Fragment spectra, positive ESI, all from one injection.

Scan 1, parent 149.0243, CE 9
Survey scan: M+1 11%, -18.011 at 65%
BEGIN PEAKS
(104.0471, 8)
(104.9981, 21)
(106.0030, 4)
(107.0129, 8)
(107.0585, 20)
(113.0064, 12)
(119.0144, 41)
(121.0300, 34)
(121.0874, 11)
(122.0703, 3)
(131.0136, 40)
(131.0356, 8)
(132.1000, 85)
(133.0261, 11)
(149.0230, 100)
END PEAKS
Neutral losses: H2O to 131.0136, CO to 121.0300, CH2O to 119.0144. Retention 21.8 min.

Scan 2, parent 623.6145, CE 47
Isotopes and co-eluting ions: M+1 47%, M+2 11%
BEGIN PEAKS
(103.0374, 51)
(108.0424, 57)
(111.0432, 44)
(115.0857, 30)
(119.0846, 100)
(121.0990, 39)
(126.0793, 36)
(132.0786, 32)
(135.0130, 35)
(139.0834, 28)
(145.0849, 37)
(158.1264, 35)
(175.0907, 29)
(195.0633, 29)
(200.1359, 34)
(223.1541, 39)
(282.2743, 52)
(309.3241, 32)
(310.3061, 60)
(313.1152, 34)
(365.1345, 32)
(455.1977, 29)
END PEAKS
Fragments with one fitting formula: 119.0846 C9H11+, 115.0857 C5H11N2O+, 111.0432 C6H7O2+, 103.0374 C4H7O3+. Retention 21.5 min.

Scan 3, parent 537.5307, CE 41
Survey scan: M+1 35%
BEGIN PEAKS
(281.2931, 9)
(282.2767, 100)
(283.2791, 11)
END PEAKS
Tentatively N-[2-(hexadecanoylamino)ethyl]hexadecanamide, CCCCCCCCCCCCCCCC(=O)NCCNC(=O)CCCCCCCCCCCCCCC or a related isomer (C34H68N2O2, [M+H]+). Retention 21.6 min.
Chance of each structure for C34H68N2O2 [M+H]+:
N-[2-(hexadecanoylamino)ethyl]hexadecanamide, CCCCCCCCCCCCCCCC(=O)NCCNC(=O)CCCCCCCCCCCCCCC, p=0.67
none of these, p=0.33
Peak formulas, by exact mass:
282.2767 C18H36NO+

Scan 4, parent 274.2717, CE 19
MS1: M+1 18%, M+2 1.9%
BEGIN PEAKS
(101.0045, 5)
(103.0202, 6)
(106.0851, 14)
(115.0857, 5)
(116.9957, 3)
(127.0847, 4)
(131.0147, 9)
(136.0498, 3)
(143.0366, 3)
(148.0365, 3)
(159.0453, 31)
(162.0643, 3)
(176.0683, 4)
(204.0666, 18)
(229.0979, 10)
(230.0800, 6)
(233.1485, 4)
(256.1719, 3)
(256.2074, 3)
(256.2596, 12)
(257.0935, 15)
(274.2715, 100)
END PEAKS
Ion C16H36NO2+, likely [M+H]+ of C16H35NO2; structure open. Retention 21.8 min.

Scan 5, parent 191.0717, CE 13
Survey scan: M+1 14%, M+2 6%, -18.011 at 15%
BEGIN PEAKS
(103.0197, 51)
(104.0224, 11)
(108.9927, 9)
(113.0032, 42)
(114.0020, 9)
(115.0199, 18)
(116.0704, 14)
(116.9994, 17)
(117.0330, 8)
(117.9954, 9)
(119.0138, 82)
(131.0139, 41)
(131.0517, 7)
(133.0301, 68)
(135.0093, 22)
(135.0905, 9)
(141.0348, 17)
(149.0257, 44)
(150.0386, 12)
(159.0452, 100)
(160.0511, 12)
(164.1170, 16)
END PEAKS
Neutral losses: CH4O to 159.0452, C3H6 to 149.0257, C4H8 to 135.0093. Retention 21.3 min.

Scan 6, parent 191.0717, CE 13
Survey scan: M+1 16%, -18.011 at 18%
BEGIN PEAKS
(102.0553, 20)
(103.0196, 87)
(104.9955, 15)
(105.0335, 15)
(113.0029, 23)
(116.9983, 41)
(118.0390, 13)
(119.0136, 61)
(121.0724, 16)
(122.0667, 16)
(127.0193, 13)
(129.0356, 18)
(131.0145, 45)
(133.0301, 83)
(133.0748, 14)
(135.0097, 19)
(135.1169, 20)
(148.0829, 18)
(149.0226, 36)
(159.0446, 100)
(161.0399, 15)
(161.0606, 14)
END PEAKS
Neutral losses: CH2O to 161.0606, CH4O to 159.0446, C4H8 to 135.0097. Retention 21.8 min.

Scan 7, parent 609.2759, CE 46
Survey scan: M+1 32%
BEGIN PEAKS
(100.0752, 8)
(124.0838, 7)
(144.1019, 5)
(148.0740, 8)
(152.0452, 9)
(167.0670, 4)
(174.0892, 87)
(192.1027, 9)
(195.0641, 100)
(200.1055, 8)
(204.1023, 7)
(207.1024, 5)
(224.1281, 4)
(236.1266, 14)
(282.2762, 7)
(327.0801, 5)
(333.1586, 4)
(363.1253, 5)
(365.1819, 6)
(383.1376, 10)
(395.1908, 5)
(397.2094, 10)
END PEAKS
The ion is C33H41N2O9+. Retention 21.6 min.

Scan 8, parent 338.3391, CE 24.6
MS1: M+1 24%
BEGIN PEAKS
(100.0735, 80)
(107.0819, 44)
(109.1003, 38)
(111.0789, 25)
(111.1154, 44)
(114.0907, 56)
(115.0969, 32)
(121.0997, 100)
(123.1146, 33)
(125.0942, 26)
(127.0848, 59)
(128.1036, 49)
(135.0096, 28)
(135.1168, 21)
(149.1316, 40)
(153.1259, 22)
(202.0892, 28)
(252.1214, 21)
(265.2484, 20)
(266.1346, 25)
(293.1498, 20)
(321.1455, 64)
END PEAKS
The ion is C22H44NO+. Much of the strong signal is not assigned to this ion. Retention 21.3 min.

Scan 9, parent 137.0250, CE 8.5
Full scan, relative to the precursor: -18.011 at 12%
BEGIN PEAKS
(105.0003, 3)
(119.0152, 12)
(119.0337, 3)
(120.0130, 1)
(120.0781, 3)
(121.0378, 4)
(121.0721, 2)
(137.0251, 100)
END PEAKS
Neutral losses: H2O to 119.0152. Retention 21.2 min.

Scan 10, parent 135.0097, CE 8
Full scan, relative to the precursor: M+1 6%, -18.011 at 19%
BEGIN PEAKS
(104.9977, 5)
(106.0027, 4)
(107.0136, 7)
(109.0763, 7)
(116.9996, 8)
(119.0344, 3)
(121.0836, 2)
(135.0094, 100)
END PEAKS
Neutral losses: H2O to 116.9996, CO to 107.0136. Retention 21.7 min.

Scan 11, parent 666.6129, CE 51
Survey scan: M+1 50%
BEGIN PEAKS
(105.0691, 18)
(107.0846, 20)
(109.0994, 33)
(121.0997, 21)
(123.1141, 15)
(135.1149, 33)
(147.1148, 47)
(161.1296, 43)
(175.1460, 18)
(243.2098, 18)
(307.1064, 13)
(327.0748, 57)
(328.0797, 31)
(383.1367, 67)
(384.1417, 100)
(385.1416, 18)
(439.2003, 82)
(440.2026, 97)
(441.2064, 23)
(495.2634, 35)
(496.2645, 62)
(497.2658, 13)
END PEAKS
Ion formula probably C45H80NO2+. The call may need more than this one scan. Much of the strong signal is not assigned to this ion. Retention 21.8 min.

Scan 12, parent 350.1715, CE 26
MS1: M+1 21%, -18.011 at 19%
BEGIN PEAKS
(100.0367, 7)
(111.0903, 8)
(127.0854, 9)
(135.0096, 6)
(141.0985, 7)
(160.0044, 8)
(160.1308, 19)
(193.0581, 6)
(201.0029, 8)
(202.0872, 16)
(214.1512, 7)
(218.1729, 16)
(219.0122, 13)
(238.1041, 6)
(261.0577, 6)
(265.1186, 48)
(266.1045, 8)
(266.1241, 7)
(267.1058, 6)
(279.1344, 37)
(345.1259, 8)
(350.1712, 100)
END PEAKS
Fragments with one fitting formula: 127.0854 C6H11N2O+, 111.0903 C6H11N2+. Retention 21.8 min.

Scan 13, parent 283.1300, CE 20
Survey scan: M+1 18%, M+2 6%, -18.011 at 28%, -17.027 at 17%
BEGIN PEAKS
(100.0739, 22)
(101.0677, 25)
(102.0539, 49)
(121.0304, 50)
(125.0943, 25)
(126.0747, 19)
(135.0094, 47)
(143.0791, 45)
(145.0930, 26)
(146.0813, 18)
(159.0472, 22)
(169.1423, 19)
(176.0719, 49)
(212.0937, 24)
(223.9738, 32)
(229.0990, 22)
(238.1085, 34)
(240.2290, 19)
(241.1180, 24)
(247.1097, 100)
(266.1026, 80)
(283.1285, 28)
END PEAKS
Ion C10H23N2O5S+, likely [M+H]+ of C10H22N2O5S; structure open. Retention 21.2 min.
Peak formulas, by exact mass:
283.1285 C10H23N2O5S+ (precursor)
266.1026 C10H20NO5S+ (NH3 lost)
241.1180 C8H21N2O4S+ (C2H2O lost)
238.1085 C9H20NO4S+ (CH3NO lost)
229.0990 C10H17N2O2S+ (3 H2O lost)
212.0937 C7H18NO4S+ (C3H5NO lost)
176.0719 C7H14NO2S+
146.0813 C9H10N2+•
143.0791 C6H11N2O2+
135.0094 C4H7O3S+
125.0943 C8H13O+
121.0304 C4H9O2S+
102.0539 C4H8NO2+
100.0739 C5H10NO+

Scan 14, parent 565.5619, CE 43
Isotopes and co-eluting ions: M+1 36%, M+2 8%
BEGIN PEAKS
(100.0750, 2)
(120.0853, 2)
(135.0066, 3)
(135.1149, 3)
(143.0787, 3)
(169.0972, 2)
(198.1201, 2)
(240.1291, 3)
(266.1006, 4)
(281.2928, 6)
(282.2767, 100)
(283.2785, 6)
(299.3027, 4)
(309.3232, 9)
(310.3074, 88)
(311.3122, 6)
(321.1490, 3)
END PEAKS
[M+H]+ of C36H72N2O2; probably N-[2-(hexadecanoylamino)ethyl]octadecanamide, CCCCCCCCCCCCCCCCCC(=O)NCCNC(=O)CCCCCCCCCCCCCCC or a near isomer. Retention 21.6 min.
Chance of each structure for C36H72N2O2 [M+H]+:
N-[2-(hexadecanoylamino)ethyl]octadecanamide, CCCCCCCCCCCCCCCCCC(=O)NCCNC(=O)CCCCCCCCCCCCCCC, p=0.72
none of these, p=0.28
Peak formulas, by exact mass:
310.3074 C20H40NO+
309.3232 C20H41N2+
299.3027 C18H39N2O+
282.2767 C18H36NO+
281.2928 C18H37N2+

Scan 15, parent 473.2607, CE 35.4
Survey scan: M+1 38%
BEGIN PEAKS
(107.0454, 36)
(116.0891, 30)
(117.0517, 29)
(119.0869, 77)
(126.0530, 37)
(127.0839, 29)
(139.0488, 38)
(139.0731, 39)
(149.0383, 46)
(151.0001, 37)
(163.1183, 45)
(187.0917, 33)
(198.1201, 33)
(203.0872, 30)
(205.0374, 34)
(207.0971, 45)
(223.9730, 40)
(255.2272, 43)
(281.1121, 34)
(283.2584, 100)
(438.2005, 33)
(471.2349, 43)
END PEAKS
Fragments with one fitting formula: 139.0488 C6H7N2O2+. Retention 21.9 min.

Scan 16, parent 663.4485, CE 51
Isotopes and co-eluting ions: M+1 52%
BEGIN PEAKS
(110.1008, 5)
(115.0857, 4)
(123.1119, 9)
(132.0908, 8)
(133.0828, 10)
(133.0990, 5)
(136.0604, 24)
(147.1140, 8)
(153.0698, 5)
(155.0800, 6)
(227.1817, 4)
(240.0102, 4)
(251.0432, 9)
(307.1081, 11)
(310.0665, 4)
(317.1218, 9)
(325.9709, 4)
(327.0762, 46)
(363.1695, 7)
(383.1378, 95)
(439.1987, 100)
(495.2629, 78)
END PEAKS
Fragments with one fitting formula: 155.0800 C7H11N2O2+, 136.0604 C5H6N5+. Often a marker: 136.0604 (protonated adenine); isomers are possible. Retention 21.6 min.

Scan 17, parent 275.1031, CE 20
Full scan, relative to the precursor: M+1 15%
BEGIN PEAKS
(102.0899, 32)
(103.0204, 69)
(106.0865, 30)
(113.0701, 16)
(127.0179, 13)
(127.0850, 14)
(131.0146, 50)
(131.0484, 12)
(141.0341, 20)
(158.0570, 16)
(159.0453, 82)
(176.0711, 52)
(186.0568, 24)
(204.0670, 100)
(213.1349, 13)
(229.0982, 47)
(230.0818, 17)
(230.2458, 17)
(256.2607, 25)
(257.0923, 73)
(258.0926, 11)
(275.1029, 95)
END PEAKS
Candidate ion formulas, none certain: C11H19N2O4S+ (score 0.62, explains 64%). If right, neutral C11H18N2O4S, [M+H]+. If C11H19N2O4S+: fragment formulas: 257.0923 C11H17N2O3S+, 230.0818 C10H16NO3S+, 229.0982 C10H17N2O2S+, 204.0670 C8H14NO3S+, 186.0568 C8H12NO2S+, 176.0711 C7H14NO2S+, 159.0453 C7H11O2S+, 131.0484 C9H7O+, 131.0146 C5H7O2S+, 127.0850 C6H11N2O+, 113.0701 C5H9N2O+, 103.0204 C4H7OS+, 102.0899 C5H12NO+. Neutral losses: H2O to 257.0923, CH3NO to 230.0818, CH2O2 to 229.0982. Retention 21.2 min.

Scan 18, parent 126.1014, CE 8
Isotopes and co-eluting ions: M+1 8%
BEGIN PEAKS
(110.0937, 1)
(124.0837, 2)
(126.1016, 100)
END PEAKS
The ion is C6H12N3+. A better scan would help confirm this. Retention 21.4 min.

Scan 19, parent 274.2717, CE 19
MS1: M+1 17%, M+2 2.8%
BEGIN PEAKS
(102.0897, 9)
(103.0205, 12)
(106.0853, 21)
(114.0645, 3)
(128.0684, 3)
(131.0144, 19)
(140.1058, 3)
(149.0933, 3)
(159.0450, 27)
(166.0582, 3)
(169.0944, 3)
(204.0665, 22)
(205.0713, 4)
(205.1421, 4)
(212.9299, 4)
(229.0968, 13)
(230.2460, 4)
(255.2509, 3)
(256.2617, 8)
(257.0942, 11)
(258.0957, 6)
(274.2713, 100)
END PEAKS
Ion C16H36NO2+, likely [M+H]+ of C16H35NO2; structure open. Retention 21.4 min.

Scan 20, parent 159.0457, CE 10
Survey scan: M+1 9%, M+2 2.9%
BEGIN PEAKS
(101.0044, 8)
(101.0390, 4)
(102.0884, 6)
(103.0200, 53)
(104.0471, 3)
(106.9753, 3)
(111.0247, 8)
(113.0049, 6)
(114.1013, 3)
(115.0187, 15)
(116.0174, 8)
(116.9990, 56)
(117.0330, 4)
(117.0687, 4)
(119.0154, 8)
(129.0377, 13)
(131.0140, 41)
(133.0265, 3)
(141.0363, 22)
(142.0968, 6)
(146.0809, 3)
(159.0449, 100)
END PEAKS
Neutral losses: C2H4 to 131.0140, C3H6 to 116.9990, C2H6O to 113.0049. Retention 21.8 min.

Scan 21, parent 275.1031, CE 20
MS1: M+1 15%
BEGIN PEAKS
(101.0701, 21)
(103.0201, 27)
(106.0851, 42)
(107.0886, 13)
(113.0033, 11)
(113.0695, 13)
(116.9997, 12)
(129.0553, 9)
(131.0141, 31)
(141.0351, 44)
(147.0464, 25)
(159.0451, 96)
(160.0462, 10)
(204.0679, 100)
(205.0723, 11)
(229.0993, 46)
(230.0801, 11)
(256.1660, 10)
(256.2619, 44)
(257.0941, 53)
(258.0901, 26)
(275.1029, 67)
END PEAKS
Fragments with one fitting formula: 113.0695 C5H9N2O+, 106.0851 C4H12NO2+, 101.0701 C4H9N2O+. Retention 21.9 min.

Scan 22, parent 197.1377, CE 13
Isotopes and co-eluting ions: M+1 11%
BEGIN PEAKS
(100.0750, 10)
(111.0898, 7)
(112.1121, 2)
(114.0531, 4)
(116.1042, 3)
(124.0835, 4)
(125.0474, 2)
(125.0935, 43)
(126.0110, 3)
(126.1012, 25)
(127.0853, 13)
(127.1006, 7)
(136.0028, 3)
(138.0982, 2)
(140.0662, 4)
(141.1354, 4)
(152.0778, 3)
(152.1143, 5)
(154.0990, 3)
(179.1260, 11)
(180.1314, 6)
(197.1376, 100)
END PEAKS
Candidate ion formulas, none certain: C9H17N4O+ (score 0.39, explains 39%). Neutral losses: H2O to 179.1260. Fragments with one fitting formula: 127.0853 C6H11N2O+, 126.1012 C6H12N3+, 100.0750 C5H10NO+. Retention 21.8 min.

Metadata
Source: Homo sapiens
Instrument: Agilent 6550 QTOF
Run details: clinical group: unexplained infertility; material: follicular fluid; method: HILIC positive mode; sample source: Follicular fluid; fertility status: UI
Title: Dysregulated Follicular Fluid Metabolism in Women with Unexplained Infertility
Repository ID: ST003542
